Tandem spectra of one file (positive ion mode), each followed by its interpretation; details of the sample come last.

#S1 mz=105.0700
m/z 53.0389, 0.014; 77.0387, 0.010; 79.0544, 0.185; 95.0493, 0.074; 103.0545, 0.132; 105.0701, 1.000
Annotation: The ion is C8H9+. RT = 13.2 min

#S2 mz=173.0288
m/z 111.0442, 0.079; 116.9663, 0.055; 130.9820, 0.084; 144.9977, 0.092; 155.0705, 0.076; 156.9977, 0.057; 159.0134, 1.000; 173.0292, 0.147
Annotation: Low-mass fragments fit 111.0442 C6H7O2+. Formula: undetermined. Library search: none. RT = 13.2 min

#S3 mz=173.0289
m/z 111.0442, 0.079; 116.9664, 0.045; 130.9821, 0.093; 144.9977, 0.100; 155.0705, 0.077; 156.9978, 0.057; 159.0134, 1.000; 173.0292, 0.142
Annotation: Precursor loses C2H4 to 144.9977. Formula: undetermined. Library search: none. RT = 13.0 min

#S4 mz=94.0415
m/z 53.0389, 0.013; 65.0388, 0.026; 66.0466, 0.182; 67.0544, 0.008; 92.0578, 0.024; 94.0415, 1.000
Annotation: Precursor loses CO to 66.0466. Low-mass fragments fit 65.0388 C5H5+, 53.0389 C4H5+. Formula: undetermined. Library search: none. RT = 12.8 min

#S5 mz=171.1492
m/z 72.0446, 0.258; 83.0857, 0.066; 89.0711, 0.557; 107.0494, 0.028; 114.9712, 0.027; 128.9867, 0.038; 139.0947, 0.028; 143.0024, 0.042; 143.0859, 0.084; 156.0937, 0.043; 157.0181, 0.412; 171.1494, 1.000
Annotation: [M+H]+ of C9H18N2O; best candidate, uncertain: 3-Cyclohexyl-1,1-dimethylurea, CN(C)C(=O)NC1CCCCC1. (p = 0.51). RT = 12.9 min.
Chance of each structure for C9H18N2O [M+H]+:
3-Cyclohexyl-1,1-dimethylurea, CN(C)C(=O)NC1CCCCC1 0.51
other 0.49
Fragment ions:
72.0446 = C3H6NO+ loss of C6H13N
83.0857 = C6H11+ loss of C3H8N2O
89.0711 = C3H9N2O+ loss of C6H10
171.1494 = precursor

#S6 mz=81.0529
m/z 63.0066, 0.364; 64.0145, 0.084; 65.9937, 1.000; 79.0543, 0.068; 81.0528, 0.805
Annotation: Ion formula probably C5H6N+. What was isolated is the M+1 isotope of that ion. RT = 13.1 min

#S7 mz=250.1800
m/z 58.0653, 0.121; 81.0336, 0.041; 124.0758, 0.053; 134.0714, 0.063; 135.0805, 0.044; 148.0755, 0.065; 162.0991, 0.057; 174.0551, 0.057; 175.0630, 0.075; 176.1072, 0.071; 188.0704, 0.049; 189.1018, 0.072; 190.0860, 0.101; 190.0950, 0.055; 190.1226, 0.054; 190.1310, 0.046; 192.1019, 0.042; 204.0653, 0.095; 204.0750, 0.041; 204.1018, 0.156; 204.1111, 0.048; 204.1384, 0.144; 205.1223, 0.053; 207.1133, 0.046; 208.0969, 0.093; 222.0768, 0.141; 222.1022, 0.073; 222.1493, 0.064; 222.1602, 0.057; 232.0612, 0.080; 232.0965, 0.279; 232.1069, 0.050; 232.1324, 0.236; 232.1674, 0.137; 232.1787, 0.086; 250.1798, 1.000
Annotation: Ion formula probably C15H24NO2+. This scan alone may not settle the call. RT = 12.9 min

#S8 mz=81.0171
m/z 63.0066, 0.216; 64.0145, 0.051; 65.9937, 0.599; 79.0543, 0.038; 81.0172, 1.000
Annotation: Precursor loses H2O to 63.0066. Formula: undetermined. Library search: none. RT = 12.9 min

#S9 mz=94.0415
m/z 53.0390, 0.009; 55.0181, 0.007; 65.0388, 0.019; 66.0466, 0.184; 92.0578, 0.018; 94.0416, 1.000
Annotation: Precursor loses CO to 66.0466. Low-mass fragments fit 65.0388 C5H5+, 53.0390 C4H5+. Formula: undetermined. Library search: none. RT = 13.0 min

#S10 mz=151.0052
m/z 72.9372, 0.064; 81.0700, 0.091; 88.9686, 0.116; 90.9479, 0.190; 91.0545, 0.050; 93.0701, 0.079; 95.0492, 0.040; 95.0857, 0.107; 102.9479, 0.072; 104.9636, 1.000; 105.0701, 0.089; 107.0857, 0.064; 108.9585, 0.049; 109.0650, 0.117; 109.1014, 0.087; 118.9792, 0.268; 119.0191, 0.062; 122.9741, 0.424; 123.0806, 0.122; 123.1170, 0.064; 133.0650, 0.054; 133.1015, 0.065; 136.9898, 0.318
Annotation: Reads as inorganic or metal-containing ion. (p = 0.80). RT = 13.2 min

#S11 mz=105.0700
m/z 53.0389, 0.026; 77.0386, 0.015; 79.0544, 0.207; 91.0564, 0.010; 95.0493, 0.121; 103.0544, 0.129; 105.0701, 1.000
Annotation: The ion is C8H9+. RT = 12.8 min

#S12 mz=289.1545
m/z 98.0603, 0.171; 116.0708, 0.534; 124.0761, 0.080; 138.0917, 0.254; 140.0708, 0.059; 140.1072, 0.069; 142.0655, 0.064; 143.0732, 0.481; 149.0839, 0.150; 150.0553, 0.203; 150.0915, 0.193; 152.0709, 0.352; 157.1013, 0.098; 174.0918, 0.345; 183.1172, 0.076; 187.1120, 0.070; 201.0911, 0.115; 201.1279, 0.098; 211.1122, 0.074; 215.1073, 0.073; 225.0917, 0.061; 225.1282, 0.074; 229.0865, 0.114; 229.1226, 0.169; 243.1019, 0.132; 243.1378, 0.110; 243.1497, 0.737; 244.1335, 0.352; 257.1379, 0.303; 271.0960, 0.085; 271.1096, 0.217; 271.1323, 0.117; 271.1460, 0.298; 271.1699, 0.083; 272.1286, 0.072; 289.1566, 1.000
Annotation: [M+H]+ of C16H20N2O3; best candidate, uncertain: N-[2-(5-methoxy-1H-indol-3-yl)ethyl]-4-oxopentanamide, COc1ccc2[nH]cc(CCNC(=O)CCC(C)=O)c2c1. (p = 0.51). RT = 12.9 min.
Chance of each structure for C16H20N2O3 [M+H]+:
N-[2-(5-methoxy-1H-indol-3-yl)ethyl]-4-oxopentanamide, COc1ccc2[nH]cc(CCNC(=O)CCC(C)=O)c2c1 0.51
N-[2-(5-hydroxy-1H-indol-3-yl)ethyl]-5-oxohexanamide, CC(=O)CCCC(=O)NCCc1c[nH]c2ccc(O)cc12 0.04
CC(CC(=O)O)CC(=O)NCCc1c[nH]c2ccccc12 0.03
other 0.42
Fragment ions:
98.0603 = C5H8NO+
116.0708 = C5H10NO2+
124.0761 = C7H10NO+
138.0917 = C8H12NO+
140.0708 = C7H10NO2+
140.1072 = C8H14NO+
142.0655 = C10H8N+
143.0732 = C10H9N+•
149.0839 = C9H11NO+•
150.0553 = C8H8NO2+
150.0915 = C9H12NO+
152.0709 = C8H10NO2+
157.1013 = C12H13+
174.0918 = C11H12NO+
183.1172 = C14H15+
187.1120 = C13H15O+
201.0911 = C13H13O2+ loss of C3H8N2O
201.1279 = C14H17O+ loss of C2H4N2O2
211.1122 = C15H15O+ loss of CH6N2O2
215.1073 = C14H15O2+ loss of C2H6N2O
225.0917 = C15H13O2+ loss of CH8N2O
229.0865 = C14H13O3+ loss of C2H8N2
229.1226 = C15H17O2+ loss of CH4N2O
243.1019 = C15H15O3+ loss of CH6N2
243.1497 = C15H19N2O+ loss of CH2O2
244.1335 = C15H18NO2+ loss of CH3NO
272.1286 = C16H18NO3+ loss of NH3
289.1566 = precursor

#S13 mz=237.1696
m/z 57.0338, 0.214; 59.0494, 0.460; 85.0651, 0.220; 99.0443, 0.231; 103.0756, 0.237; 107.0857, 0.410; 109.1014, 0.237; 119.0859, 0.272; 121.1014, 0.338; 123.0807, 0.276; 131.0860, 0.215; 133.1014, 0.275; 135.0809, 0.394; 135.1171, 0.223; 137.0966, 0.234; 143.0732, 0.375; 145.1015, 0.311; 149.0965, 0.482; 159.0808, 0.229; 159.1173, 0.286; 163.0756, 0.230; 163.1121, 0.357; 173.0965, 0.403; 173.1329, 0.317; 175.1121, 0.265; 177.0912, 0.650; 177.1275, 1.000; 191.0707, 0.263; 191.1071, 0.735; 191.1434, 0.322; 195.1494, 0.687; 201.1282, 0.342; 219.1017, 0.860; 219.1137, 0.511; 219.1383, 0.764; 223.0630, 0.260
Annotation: Low-mass fragments fit 103.0756 C5H11O2+, 59.0494 C3H7O+. Formula: undetermined. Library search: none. RT = 13.0 min

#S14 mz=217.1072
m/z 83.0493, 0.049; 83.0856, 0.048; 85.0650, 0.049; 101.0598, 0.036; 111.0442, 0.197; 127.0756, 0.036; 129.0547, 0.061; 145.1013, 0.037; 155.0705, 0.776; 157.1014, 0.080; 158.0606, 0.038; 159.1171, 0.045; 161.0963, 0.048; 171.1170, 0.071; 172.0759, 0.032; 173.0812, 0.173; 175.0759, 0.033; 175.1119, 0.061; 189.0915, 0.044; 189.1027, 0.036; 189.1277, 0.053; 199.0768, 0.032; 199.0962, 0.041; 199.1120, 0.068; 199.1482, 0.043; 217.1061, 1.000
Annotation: Ion formula probably C10H17O5+. (p = 0.83). RT = 12.8 min.
Fragment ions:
83.0493 = C5H7O+
83.0856 = C6H11+
85.0650 = C5H9O+
101.0598 = C5H9O2+
111.0442 = C6H7O2+
127.0756 = C7H11O2+ loss of C3H6O3
129.0547 = C6H9O3+ loss of C4H8O2
155.0705 = C8H11O3+ loss of C2H6O2
173.0812 = C8H13O4+ loss of C2H4O
199.0962 = C10H15O4+ loss of H2O
217.1061 = precursor

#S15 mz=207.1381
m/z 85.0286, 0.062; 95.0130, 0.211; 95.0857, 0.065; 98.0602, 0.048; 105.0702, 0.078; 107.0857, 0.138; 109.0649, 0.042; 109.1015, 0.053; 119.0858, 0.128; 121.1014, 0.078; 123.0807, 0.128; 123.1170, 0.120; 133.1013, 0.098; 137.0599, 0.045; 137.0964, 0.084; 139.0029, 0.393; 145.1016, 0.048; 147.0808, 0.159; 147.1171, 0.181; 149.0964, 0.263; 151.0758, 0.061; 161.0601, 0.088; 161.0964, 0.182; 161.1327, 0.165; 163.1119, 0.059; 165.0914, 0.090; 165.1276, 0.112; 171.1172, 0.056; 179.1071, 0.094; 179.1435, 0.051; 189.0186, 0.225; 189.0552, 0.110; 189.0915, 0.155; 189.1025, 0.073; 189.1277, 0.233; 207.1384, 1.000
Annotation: The ion is C13H19O2+. (p = 0.99). RT = 12.9 min.
Fragment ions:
85.0286 = C4H5O2+
95.0130 = C5H3O2+
95.0857 = C7H11+
105.0702 = C8H9+
107.0857 = C8H11+
109.0649 = C7H9O+ loss of C6H10O
109.1015 = C8H13+ loss of C5H6O2
119.0858 = C9H11+ loss of C4H8O2
121.1014 = C9H13+ loss of C4H6O2
123.0807 = C8H11O+ loss of C5H8O
123.1170 = C9H15+ loss of C4H4O2
133.1013 = C10H13+ loss of C3H6O2
137.0599 = C8H9O2+ loss of C5H10
137.0964 = C9H13O+ loss of C4H6O
145.1016 = C11H13+ loss of C2H6O2
147.0808 = C10H11O+ loss of C3H8O
147.1171 = C11H15+ loss of C2H4O2
149.0964 = C10H13O+ loss of C3H6O
151.0758 = C9H11O2+ loss of C4H8
161.0964 = C11H13O+ loss of C2H6O
161.1327 = C12H17+ loss of CH2O2
163.1119 = C11H15O+ loss of C2H4O
165.0914 = C10H13O2+ loss of C3H6
165.1276 = C11H17O+ loss of C2H2O
171.1172 = C13H15+ loss of 2 H2O
179.1071 = C11H15O2+ loss of C2H4
179.1435 = C12H19O+ loss of CO
189.1277 = C13H17O+ loss of H2O
207.1384 = precursor

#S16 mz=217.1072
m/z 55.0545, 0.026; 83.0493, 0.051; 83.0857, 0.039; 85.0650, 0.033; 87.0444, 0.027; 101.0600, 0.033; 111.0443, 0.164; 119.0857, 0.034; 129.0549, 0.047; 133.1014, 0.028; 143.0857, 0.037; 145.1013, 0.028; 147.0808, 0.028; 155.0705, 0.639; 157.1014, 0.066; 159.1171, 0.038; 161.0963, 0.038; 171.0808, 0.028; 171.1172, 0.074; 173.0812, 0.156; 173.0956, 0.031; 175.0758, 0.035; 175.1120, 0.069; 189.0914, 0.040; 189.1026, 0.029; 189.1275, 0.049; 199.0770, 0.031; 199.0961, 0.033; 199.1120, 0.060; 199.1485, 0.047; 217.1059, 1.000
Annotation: Candidate ion formulas, none certain: C10H17O5+ (score 0.78, explains 53%). Top candidate: [M+H]+ of C10H16O5. If C10H17O5+: main product ions: 199.0961 C10H15O4+, 173.0812 C8H13O4+, 155.0705 C8H11O3+, 129.0549 C6H9O3+, 119.0857 C9H11+, 111.0443 C6H7O2+, 101.0600 C5H9O2+, 87.0444 C4H7O2+, 85.0650 C5H9O+, 83.0857 C6H11+, 83.0493 C5H7O+, 55.0545 C4H7+. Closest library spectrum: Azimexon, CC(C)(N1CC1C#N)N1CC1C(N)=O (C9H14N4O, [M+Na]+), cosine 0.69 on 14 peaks; too weak to name it. RT = 13.0 min

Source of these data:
MS platform: Q Exactive HF
Preparation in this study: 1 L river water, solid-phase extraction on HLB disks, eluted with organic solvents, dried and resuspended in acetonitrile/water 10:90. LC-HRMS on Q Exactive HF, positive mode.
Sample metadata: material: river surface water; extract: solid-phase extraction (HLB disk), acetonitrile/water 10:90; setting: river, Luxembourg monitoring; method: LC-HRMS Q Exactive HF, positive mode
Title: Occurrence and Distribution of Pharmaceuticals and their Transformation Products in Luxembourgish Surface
